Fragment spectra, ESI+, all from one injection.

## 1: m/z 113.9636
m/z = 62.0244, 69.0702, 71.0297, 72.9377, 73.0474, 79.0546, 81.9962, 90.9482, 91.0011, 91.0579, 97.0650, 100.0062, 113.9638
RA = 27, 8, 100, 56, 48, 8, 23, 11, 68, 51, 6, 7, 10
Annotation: No confident match or formula. Retention time: 8.9 min.

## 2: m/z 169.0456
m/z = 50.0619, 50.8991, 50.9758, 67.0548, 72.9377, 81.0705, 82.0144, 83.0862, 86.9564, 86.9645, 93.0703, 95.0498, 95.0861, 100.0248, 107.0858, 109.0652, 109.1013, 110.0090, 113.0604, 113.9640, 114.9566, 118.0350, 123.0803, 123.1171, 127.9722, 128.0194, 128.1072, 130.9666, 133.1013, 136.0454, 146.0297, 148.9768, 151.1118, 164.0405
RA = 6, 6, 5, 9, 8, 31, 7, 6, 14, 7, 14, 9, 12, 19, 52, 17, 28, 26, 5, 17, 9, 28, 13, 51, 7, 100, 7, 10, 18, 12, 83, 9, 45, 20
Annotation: Likely magnesium adduct ion: MgC5H9N2O3+. A better scan would help confirm this. Retention time: 8.9 min.

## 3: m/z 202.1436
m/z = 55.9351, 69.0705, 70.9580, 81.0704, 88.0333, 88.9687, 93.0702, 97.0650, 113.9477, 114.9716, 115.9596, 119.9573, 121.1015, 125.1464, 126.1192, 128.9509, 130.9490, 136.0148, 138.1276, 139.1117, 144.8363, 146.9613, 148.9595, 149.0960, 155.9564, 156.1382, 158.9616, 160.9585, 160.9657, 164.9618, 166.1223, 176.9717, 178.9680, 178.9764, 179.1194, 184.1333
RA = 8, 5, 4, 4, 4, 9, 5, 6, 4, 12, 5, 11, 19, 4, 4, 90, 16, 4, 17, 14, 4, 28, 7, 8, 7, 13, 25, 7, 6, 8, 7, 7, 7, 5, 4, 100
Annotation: C10H20NO3+; most likely C10H19NO3 as [M+H]+. No structure assigned. Some main peaks are unassigned, so the spectrum may be mixed. Retention time: 8.9 min.

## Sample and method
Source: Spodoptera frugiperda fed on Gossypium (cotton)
MS platform: Q Exactive
Preparation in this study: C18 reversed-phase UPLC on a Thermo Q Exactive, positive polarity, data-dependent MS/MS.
Material: larval faeces
Method: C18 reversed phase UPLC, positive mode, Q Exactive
Study: Massive Cotton pos gutcontent faeces
Accession: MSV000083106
